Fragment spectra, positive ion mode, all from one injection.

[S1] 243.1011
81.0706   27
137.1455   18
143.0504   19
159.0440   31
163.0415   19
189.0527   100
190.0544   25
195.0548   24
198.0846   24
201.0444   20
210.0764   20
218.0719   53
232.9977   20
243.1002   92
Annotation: Ion formula probably C15H15O3+. Some main peaks are unassigned, so the spectrum may be mixed. Retention 510 s.

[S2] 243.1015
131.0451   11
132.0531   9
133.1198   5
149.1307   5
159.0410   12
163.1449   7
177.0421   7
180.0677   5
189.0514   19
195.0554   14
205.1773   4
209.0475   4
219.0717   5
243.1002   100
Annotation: Ion formula probably C15H15O3+. Retention 509 s.

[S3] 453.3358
119.0850   34 "C9H11+"
147.1162   46 "C11H15+"
157.0993   40
161.1323   36 "C12H17+"
173.1290   31
189.1649   41 "C14H21+"
201.1637   48 "C15H21+"
215.1446   27 "C15H19O+"
313.2721   25 "C19H37O3+"
363.2646   44 "C26H35O+ (C4H10O2 lost)"
381.2711   48
417.3152   21 "C30H41O+ (2 H2O lost)"
435.3266   47 "C30H43O2+ (H2O lost)"
453.3325   100 "C30H45O3+ (precursor)"
Annotation: Ion formula probably C30H45O3+. Confidence 0.84. Retention 521 s.

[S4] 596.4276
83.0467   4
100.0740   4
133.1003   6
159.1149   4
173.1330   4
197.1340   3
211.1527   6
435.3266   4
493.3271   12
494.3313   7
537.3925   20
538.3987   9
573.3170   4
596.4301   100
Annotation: By mass alone: 173.1330 C13H17+. No formula scored well. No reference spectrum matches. Retention 521 s.

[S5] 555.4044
121.1016   30 "C9H13+"
145.1015   25 "C11H13+"
173.1339   22 "C13H17+"
310.1081   53
338.1007   53
339.1050   22
363.2684   77 "C26H35O+"
381.2774   52 "C26H37O2+"
435.3257   64 "C30H43O2+"
453.3381   29 "C30H45O3+"
483.3458   58 "C31H47O4+ (C4H8O lost)"
484.3450   26
537.3855   31
555.4039   100 "C35H55O5+ (precursor)"
Annotation: Likely formula C35H58O7 ([M+H-2H2O]+, ion C35H55O5+). Confidence 0.74. Retention 519 s.
Candidates, with the chance of each: CC(C)CC(=O)OC1CCC2(C)C(CC(O)C3(C)C2CCC24CC23CCC4C2CC(C(O)C(C)(C)O)OC2O)C1(C)C as [M+H-2H2O]+ (0.07) | skimmiarepin A, CC(C)CC(=O)OC1CCC2(C)C(CC(O)C3(C)C2CCC24CC23CCC4C2CC(C3OC3(C)C)OC2O)C1(C)C as [M+H-H2O]+ (0.03) | something else (0.90)

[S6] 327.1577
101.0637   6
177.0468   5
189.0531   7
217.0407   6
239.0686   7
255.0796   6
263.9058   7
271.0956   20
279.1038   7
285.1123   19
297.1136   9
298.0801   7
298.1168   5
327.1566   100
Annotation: Ion formula probably C20H23O4+. Retention 513 s.

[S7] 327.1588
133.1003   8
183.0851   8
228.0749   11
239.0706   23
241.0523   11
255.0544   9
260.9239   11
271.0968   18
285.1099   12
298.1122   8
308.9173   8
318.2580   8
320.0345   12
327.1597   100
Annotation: Ion formula probably C20H23O4+. Retention 513 s.

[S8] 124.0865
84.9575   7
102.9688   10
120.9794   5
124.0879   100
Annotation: Likely formula C6H9N3 ([M+H]+, ion C6H10N3+). Retention 510 s.

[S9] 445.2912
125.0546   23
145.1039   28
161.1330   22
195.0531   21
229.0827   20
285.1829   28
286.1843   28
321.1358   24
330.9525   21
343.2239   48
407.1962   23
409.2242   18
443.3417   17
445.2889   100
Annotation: The ion is C25H42NaO5+. This scan alone may not settle the call. Some main peaks are unassigned, so the spectrum may be mixed. Retention 516 s.

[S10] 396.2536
93.0670   3
121.0270   17 "C7H5O2+"
150.0542   9 "C8H8NO2+"
151.0590   4
161.1268   3
163.1491   8 "C12H19+"
166.0501   85 "C8H8NO3+"
167.0550   5
234.1135   11 "C13H16NO3+"
235.1228   2
328.1903   9 "C20H26NO3+ (C5H8 lost)"
329.1928   3
349.0592   3
396.2535   100 "C25H34NO3+ (precursor)"
Annotation: Ion formula probably C25H34NO3+. Confidence 0.89. Retention 506 s.

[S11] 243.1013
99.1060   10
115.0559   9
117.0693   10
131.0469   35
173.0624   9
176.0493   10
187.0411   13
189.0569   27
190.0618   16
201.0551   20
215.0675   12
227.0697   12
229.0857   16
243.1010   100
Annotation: The ion is C15H15O3+. Retention 507 s.

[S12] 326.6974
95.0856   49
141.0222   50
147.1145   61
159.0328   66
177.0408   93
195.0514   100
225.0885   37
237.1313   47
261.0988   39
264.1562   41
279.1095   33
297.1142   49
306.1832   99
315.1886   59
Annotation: By mass alone: 95.0856 C7H11+. No formula scored well. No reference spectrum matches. Retention 521 s.

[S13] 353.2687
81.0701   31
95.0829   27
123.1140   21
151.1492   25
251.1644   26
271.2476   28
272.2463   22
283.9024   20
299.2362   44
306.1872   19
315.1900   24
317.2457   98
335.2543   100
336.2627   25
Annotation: Ion formula probably C21H37O4+. Some main peaks are unassigned, so the spectrum may be mixed. Retention 518 s.

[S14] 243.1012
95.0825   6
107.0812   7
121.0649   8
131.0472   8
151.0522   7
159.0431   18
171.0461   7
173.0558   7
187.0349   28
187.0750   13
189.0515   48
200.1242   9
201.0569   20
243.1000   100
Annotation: The ion is C15H15O3+. Retention 508 s.

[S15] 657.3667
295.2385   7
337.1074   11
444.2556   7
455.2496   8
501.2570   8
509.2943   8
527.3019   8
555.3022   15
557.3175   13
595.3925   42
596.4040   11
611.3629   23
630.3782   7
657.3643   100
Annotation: Mass differences fit CH2O2 to 611.3629. No formula scored well. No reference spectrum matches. Retention 523 s.

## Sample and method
Species: Citrus sinensis
Acquired on: maXis 4G
Preparation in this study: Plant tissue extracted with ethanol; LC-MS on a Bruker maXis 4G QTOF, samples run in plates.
Run details: material: Roots; strain: Ruby Red; hlb disease rating: 4.5; genotype: rootstock: 897 (Cleo x Flying Dragon Trifoliate); health: Sick
Dataset: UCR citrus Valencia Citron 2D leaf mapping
